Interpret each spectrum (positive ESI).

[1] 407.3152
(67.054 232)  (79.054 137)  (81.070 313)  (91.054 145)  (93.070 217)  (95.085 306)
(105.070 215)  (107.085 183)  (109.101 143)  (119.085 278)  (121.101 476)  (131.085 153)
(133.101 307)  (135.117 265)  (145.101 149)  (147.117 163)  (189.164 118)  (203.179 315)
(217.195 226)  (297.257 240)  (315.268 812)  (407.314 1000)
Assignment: Ion C25H43O4+, likely [M+H]+ of C25H42O4; structure open. It comes off at 7.9 min.
Fragment ions: 407.314 C25H43O4+ (precursor); 315.268 C22H35O+; 297.257 C22H33+; 217.195 C16H25+; 203.179 C15H23+; 189.164 C14H21+; 147.117 C11H15+; 145.101 C11H13+; 135.117 C10H15+; 133.101 C10H13+; 131.085 C10H11+; 119.085 C9H11+; 109.101 C8H13+; 107.085 C8H11+; 105.070 C8H9+; 95.085 C7H11+; 93.070 C7H9+; 91.054 C7H7+; 81.070 C6H9+; 79.054 C6H7+; 67.054 C5H7+

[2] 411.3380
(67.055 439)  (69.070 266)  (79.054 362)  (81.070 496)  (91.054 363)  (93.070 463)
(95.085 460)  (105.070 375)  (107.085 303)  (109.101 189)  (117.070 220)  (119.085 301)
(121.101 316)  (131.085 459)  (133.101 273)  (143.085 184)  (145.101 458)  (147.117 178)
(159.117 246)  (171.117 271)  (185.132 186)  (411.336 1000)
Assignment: Low-mass fragments fit 171.117 C13H15+, 159.117 C12H15+, 147.117 C11H15+, 145.101 C11H13+, 143.085 C11H11+, 133.101 C10H13+, 131.085 C10H11+, 119.085 C9H11+, 117.070 C9H9+, 109.101 C8H13+, 107.085 C8H11+, 105.070 C8H9+, 95.085 C7H11+, 93.070 C7H9+, 91.054 C7H7+, 81.070 C6H9+, 79.054 C6H7+, 69.070 C5H9+, 67.055 C5H7+. Often a marker: 91.054 (benzyl or tropylium); isomers are possible. It comes off at 8.0 min.

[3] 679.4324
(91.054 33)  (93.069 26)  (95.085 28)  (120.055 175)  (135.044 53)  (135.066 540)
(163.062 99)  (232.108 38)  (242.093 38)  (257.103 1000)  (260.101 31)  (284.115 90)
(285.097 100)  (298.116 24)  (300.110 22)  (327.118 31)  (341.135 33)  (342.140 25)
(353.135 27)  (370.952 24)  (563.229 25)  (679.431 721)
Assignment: Low-mass fragments fit 135.066 C6H7N4+, 120.055 C6H6N3+. It comes off at 8.0 min.

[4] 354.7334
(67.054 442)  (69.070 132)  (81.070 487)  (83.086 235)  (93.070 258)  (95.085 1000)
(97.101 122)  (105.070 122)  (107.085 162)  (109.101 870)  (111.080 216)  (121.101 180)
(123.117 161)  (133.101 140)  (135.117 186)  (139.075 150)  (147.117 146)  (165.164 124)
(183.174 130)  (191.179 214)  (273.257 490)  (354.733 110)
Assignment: Low-mass fragments fit 147.117 C11H15+, 139.075 C8H11O2+, 135.117 C10H15+, 133.101 C10H13+, 123.117 C9H15+, 111.080 C7H11O+, 109.101 C8H13+, 107.085 C8H11+, 105.070 C8H9+, 97.101 C7H13+, 95.085 C7H11+, 93.070 C7H9+, 83.086 C6H11+, 81.070 C6H9+, 69.070 C5H9+, 67.054 C5H7+. It comes off at 8.0 min.

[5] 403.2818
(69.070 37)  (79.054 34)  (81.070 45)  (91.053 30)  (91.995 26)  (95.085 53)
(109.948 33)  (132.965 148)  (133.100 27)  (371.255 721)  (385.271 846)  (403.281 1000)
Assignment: Tentative composition C23H40NaO4+. It comes off at 8.1 min.
Fragment ions: 403.281 C23H40NaO4+ (precursor); 385.271 C23H38NaO3+; 371.255 C22H36NaO3+; 95.085 C7H11+; 81.070 C6H9+; 79.054 C6H7+; 69.070 C5H9+

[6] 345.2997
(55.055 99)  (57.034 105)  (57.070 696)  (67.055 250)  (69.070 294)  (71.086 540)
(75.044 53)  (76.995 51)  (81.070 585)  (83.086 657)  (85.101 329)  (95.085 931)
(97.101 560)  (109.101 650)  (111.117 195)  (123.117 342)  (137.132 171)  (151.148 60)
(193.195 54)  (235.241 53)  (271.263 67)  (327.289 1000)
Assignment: Probably MG 17:0, C20H40O4, as [M+H]+. It comes off at 8.1 min.
Fragment ions: 327.289 C20H39O3+; 271.263 C17H35O2+; 235.241 C17H31+; 151.148 C11H19+; 137.132 C10H17+; 123.117 C9H15+; 111.117 C8H15+; 109.101 C8H13+; 97.101 C7H13+; 95.085 C7H11+; 85.101 C6H13+; 83.086 C6H11+; 81.070 C6H9+; 75.044 C3H7O2+; 71.086 C5H11+; 69.070 C5H9+; 67.055 C5H7+; 57.070 C4H9+; 57.034 C3H5O+; 55.055 C4H7+

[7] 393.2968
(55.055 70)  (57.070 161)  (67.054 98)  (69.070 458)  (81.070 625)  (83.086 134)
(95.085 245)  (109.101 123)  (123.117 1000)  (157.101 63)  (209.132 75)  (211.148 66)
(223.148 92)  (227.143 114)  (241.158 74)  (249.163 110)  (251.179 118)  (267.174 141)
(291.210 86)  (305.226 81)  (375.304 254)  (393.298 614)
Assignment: Ion C22H42NaO4+, likely [M+Na]+ of C22H42O4; structure open. Likely class: Fatty Acyls. This scan alone may not settle the call. It comes off at 8.1 min.
Candidates for C22H42O4 [M+Na]+, with the chance of each: Dioctyl adipate, CCCCCCCCOC(=O)CCCCC(=O)OCCCCCCCC 18%; Di(2-ethylhexyl) adipate, CCCCC(CC)COC(=O)CCCCC(=O)OCC(CC)CCCC 5%; bis(6-methylheptyl) hexanedioate, CC(C)CCCCCOC(=O)CCCCC(=O)OCCCCCC(C)C 3%; not listed 74%
Fragment ions: 393.298 C22H42NaO4+ (precursor); 157.101 C12H13+; 123.117 C9H15+; 109.101 C8H13+; 95.085 C7H11+; 83.086 C6H11+; 81.070 C6H9+; 69.070 C5H9+; 67.054 C5H7+; 57.070 C4H9+; 55.055 C4H7+

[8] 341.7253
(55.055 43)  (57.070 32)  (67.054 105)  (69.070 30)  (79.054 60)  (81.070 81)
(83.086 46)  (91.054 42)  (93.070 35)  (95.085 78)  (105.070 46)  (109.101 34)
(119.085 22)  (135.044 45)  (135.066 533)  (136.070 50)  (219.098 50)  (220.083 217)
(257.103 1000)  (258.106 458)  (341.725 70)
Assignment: Low-mass fragments fit 135.066 C6H7N4+, 95.085 C7H11+, 81.070 C6H9+, 79.054 C6H7+, 67.054 C5H7+. It comes off at 8.1 min.

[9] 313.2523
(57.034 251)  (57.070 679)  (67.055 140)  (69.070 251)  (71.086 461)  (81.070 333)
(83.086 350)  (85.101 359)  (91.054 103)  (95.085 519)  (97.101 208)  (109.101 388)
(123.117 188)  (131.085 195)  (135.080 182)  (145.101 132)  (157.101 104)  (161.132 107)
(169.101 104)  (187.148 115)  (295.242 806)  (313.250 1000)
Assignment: Losses from the precursor: H2O to 295.242. Low-mass fragments fit 169.101 C13H13+, 161.132 C12H17+, 157.101 C12H13+, 145.101 C11H13+, 135.080 C9H11O+, 131.085 C10H11+, 123.117 C9H15+, 109.101 C8H13+, 97.101 C7H13+, 95.085 C7H11+, 91.054 C7H7+, 85.101 C6H13+, 83.086 C6H11+, 81.070 C6H9+, 71.086 C5H11+, 69.070 C5H9+, 57.034 C3H5O+. It comes off at 8.1 min.

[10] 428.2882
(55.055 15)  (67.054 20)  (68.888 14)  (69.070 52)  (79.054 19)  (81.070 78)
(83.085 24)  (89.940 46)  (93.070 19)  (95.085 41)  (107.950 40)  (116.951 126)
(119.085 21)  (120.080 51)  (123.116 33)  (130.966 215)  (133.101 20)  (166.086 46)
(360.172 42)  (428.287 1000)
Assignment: Low-mass fragments fit 133.101 C10H13+, 120.080 C8H10N+, 95.085 C7H11+, 93.070 C7H9+, 83.085 C6H11+, 81.070 C6H9+, 79.054 C6H7+, 69.070 C5H9+, 67.054 C5H7+, 55.055 C4H7+. Often a marker: 120.080 (phenylalanine immonium); isomers are possible. It comes off at 8.2 min.

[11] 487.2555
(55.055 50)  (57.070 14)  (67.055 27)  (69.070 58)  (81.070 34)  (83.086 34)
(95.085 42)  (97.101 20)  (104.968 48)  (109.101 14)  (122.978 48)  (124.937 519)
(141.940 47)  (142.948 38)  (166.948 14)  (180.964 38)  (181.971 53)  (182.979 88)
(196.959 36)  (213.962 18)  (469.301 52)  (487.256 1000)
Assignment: Low-mass fragments fit 95.085 C7H11+, 83.086 C6H11+, 81.070 C6H9+, 69.070 C5H9+, 67.055 C5H7+. It comes off at 8.2 min.

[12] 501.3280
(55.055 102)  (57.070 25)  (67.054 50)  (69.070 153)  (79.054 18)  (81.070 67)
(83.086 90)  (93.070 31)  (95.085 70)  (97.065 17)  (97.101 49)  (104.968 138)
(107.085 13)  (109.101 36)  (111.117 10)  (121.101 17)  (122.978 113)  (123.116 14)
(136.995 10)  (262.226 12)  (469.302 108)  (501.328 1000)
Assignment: Losses from the precursor: CH4O to 469.302. Low-mass fragments fit 123.116 C9H15+, 111.117 C8H15+, 109.101 C8H13+, 107.085 C8H11+, 97.101 C7H13+, 97.065 C6H9O+, 95.085 C7H11+, 93.070 C7H9+, 83.086 C6H11+, 81.070 C6H9+, 79.054 C6H7+, 69.070 C5H9+, 67.054 C5H7+. It comes off at 8.2 min.

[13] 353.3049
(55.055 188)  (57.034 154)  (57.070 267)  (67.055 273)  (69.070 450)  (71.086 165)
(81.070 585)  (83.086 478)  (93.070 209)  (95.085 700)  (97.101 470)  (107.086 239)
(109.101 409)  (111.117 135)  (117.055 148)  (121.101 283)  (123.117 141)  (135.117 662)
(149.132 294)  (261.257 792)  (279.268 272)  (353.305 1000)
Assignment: Probably MG 19:1, C22H42O4, as [M+H-H2O]+. It comes off at 8.2 min.
Fragment ions: 353.305 C22H41O3+ (precursor); 279.268 C19H35O+; 261.257 C19H33+; 149.132 C11H17+; 135.117 C10H15+; 123.117 C9H15+; 117.055 C5H9O3+; 111.117 C8H15+; 109.101 C8H13+; 107.086 C8H11+; 97.101 C7H13+; 95.085 C7H11+; 93.070 C7H9+; 83.086 C6H11+; 81.070 C6H9+; 71.086 C5H11+; 69.070 C5H9+; 67.055 C5H7+; 57.070 C4H9+; 57.034 C3H5O+; 55.055 C4H7+

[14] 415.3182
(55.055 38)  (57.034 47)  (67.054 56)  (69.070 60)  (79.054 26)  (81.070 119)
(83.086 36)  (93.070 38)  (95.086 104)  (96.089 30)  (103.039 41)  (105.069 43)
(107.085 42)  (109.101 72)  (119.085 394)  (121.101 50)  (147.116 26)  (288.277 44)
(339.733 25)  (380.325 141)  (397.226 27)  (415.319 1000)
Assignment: Low-mass fragments fit 119.085 C9H11+, 109.101 C8H13+, 107.085 C8H11+, 105.069 C8H9+, 103.039 C4H7O3+, 95.086 C7H11+, 93.070 C7H9+, 83.086 C6H11+, 81.070 C6H9+, 79.054 C6H7+, 69.070 C5H9+, 67.054 C5H7+. It comes off at 8.3 min.

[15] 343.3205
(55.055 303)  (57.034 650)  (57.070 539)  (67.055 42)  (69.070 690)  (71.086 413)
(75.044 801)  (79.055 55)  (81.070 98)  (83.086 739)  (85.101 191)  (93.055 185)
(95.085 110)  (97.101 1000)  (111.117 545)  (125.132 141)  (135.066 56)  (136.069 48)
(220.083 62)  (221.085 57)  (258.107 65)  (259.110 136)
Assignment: Probably MG O-18:1, C21H42O3, as [M+H]+. It comes off at 8.4 min.
Fragment ions: 125.132 C9H17+; 111.117 C8H15+; 97.101 C7H13+; 95.085 C7H11+; 93.055 C3H9O3+; 85.101 C6H13+; 83.086 C6H11+; 81.070 C6H9+; 79.055 C6H7+; 75.044 C3H7O2+; 71.086 C5H11+; 69.070 C5H9+; 67.055 C5H7+; 57.070 C4H9+; 57.034 C3H5O+; 55.055 C4H7+

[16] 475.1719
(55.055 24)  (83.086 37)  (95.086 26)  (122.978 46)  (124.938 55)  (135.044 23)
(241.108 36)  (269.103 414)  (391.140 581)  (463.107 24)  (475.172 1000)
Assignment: Formula candidates: C24H31N2O4S2+ (73% of fragment height). Low-mass fragments fit 83.086 C6H11+. It comes off at 8.4 min.

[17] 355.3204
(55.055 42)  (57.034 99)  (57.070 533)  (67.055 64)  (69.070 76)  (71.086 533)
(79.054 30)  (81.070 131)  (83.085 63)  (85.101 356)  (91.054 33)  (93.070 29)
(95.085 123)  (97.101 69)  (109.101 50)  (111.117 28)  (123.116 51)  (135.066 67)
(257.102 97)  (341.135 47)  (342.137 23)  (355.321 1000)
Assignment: Ion C22H43O3+, likely [M+H-H2O]+ of C22H44O4; structure open. Likely class: Glycerolipids. It comes off at 8.4 min.
Fragment ions: 355.321 C22H43O3+ (precursor); 123.116 C9H15+; 111.117 C8H15+; 109.101 C8H13+; 97.101 C7H13+; 95.085 C7H11+; 93.070 C7H9+; 91.054 C7H7+; 85.101 C6H13+; 83.085 C6H11+; 81.070 C6H9+; 79.054 C6H7+; 71.086 C5H11+; 69.070 C5H9+; 67.055 C5H7+; 57.070 C4H9+; 57.034 C3H5O+; 55.055 C4H7+

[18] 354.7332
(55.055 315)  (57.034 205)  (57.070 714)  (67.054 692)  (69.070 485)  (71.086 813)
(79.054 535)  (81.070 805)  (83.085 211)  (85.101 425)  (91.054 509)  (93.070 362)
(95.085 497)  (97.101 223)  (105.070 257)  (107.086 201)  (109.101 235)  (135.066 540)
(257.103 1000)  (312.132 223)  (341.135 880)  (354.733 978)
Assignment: Low-mass fragments fit 135.066 C6H7N4+, 109.101 C8H13+, 107.086 C8H11+, 105.070 C8H9+, 97.101 C7H13+, 95.085 C7H11+, 93.070 C7H9+, 91.054 C7H7+, 85.101 C6H13+, 83.085 C6H11+, 81.070 C6H9+, 79.054 C6H7+, 71.086 C5H11+, 69.070 C5H9+, 67.054 C5H7+, 57.070 C4H9+, 57.034 C3H5O+, 55.055 C4H7+. Often a marker: 91.054 (benzyl or tropylium); isomers are possible. It comes off at 8.4 min.

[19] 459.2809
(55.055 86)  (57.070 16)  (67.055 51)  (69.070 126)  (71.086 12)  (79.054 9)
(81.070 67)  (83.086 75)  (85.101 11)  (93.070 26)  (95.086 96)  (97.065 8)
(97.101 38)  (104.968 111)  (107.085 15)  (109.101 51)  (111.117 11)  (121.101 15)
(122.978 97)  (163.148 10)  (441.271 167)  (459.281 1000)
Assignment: Losses from the precursor: H2O to 441.271. Low-mass fragments fit 111.117 C8H15+, 109.101 C8H13+, 107.085 C8H11+, 97.101 C7H13+, 95.086 C7H11+, 93.070 C7H9+, 85.101 C6H13+, 83.086 C6H11+, 81.070 C6H9+, 79.054 C6H7+, 71.086 C5H11+, 69.070 C5H9+, 67.055 C5H7+. It comes off at 8.4 min.

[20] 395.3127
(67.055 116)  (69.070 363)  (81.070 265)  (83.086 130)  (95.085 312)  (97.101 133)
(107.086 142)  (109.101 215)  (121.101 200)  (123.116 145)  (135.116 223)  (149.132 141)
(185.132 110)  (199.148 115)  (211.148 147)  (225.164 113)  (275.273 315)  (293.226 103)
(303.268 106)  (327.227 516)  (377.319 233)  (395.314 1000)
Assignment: Low-mass fragments fit 149.132 C11H17+, 135.116 C10H15+, 123.116 C9H15+, 109.101 C8H13+, 107.086 C8H11+, 97.101 C7H13+, 95.085 C7H11+, 83.086 C6H11+, 81.070 C6H9+, 69.070 C5H9+, 67.055 C5H7+. It comes off at 8.4 min.

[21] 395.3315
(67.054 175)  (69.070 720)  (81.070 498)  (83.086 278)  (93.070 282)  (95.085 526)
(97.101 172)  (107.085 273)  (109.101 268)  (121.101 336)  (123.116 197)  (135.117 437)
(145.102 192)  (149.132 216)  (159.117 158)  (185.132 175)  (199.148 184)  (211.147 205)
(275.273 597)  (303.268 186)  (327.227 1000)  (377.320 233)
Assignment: Composition C28H43O+; not identified further. Likely class: Steroids and steroid derivatives. It comes off at 8.4 min.
Candidates, with the chance of each: Cerevisterol, CC(C)C(C)C=CC(C)C1CCC2C3=CC(O)C4(O)CC(O)CCC4(C)C3CCC21C as [M+H-2H2O]+ 11%; CC(C)=C(C)C=CC(C)C1CCC2C3=CC=C4CC(O)CCC4(C)C3CCC21C as [M+H]+ 10%; CC(C)=C(C)C=CC(C)C1CCC2C3=CC=C4CCCC(O)C4(C)C3CCC21C as [M+H]+ 8%; not listed 71%
Fragment ions: 377.320 C28H41+; 303.268 C21H35O+; 275.273 C20H35+; 211.147 C16H19+; 199.148 C15H19+; 185.132 C14H17+; 159.117 C12H15+; 149.132 C11H17+; 145.102 C11H13+; 135.117 C10H15+; 123.116 C9H15+; 109.101 C8H13+; 107.085 C8H11+; 97.101 C7H13+; 95.085 C7H11+; 93.070 C7H9+; 83.086 C6H11+; 81.070 C6H9+; 69.070 C5H9+; 67.054 C5H7+

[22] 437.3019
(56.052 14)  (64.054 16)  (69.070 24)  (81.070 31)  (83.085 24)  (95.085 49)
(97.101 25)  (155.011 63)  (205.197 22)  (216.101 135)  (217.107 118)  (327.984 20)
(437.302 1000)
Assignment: Composition C27H42NaO3+; not identified further. Another ion of the same compound would help confirm this. It comes off at 8.5 min.

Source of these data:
Source given for the study: environmental samples
MS platform: Q Exactive
Method: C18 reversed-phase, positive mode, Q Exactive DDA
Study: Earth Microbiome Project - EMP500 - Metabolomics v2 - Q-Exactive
